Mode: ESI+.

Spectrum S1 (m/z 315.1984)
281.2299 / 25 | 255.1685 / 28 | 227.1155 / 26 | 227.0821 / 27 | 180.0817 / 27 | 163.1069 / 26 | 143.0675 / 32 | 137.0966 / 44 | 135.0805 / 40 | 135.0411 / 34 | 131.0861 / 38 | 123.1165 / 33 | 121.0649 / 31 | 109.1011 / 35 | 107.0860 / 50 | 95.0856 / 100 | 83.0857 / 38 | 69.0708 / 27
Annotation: By mass alone: 163.1069 C6H15N2O3+, 137.0966 C9H13O+, 131.0861 C10H11+, 123.1165 C9H15+, 109.1011 C8H13+, 107.0860 C8H11+, 95.0856 C7H11+, 83.0857 C6H11+, 69.0708 C5H9+.

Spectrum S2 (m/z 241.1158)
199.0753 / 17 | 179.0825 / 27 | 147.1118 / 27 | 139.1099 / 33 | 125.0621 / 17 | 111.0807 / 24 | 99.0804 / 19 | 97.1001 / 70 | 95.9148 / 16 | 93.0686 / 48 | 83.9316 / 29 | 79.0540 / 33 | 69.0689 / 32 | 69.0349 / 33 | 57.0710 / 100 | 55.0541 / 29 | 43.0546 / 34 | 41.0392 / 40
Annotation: By mass alone: 147.1118 C6H15N2O2+, 97.1001 C7H13+, 69.0689 C5H9+, 57.0710 C4H9+, 55.0541 C4H7+, 43.0546 C3H7+, 41.0392 C3H5+. Formula candidates: C9H18N2NaO4+ (score 0.09, explains 72%).

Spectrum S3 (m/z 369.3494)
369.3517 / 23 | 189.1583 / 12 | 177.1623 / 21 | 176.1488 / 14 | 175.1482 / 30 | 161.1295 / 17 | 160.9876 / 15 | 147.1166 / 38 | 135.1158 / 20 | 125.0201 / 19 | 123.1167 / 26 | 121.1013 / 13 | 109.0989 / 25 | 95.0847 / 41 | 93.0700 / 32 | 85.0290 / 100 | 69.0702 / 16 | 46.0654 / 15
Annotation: Ion formula probably C27H45+. The call may need more than this one scan.

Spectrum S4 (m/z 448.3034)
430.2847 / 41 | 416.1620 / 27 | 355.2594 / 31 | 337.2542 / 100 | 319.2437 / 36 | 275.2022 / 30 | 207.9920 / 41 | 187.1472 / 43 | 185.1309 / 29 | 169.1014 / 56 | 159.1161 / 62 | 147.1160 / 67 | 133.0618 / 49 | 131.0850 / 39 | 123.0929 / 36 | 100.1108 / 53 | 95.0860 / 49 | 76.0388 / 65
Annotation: By mass alone: 169.1014 C13H13+, 159.1161 C12H15+, 131.0850 C10H11+, 100.1108 C6H14N+, 95.0860 C7H11+, 76.0388 C2H6NO2+.

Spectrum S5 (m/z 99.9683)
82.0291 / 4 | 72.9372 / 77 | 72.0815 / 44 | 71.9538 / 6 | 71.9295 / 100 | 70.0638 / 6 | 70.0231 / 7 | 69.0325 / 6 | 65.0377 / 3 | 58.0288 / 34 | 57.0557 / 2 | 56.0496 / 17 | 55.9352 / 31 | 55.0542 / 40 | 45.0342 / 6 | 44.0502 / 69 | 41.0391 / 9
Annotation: Not annotated.

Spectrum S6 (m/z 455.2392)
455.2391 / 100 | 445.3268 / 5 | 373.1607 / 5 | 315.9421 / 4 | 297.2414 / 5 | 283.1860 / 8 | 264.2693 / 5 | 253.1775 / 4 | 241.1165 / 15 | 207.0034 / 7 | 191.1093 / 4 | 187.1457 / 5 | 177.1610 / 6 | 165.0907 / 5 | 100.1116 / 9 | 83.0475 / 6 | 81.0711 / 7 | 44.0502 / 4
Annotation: By mass alone: 100.1116 C6H14N+, 44.0502 C2H6N+.

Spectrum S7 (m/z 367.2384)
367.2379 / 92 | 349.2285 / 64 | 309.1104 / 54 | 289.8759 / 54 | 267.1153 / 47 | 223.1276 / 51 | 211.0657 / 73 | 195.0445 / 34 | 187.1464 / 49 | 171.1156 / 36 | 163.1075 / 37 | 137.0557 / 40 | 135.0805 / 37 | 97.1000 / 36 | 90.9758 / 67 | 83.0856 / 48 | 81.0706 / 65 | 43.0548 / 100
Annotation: C23H31N2O2+; most likely C23H30N2O2 as [M+H]+. No structure assigned.

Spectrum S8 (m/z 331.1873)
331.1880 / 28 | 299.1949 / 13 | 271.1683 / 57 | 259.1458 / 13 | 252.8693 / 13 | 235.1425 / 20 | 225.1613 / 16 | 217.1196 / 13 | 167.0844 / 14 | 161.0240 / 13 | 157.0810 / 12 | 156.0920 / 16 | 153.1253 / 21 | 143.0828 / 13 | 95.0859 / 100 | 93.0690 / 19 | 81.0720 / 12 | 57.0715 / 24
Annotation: Ion formula probably C18H28NaO4+.
Fragment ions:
331.1880 C18H28NaO4+ precursor
217.1196 C12H18NaO2+ (loss of C6H10O2)
167.0844 C13H11+ (loss of C5H17NaO4)
153.1253 C8H18NaO+ (loss of C10H10O3)
95.0859 C7H11+
93.0690 C7H9+
Ranked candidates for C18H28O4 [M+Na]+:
5-O-Methylembelin, CCCCCCCCCCCC1=C(O)C(=O)C=C(OC)C1=O (0.23)
3-dodecyl-2,5-dihydroxycyclohexa-2,5-diene-1,4-dione, CCCCCCCCCCCCC1=C(O)C(=O)C=C(O)C1=O (0.06)
not listed (0.71)

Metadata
Source: Homo sapiens
Acquired on: 6545 Q-TOF LC/MS
Title: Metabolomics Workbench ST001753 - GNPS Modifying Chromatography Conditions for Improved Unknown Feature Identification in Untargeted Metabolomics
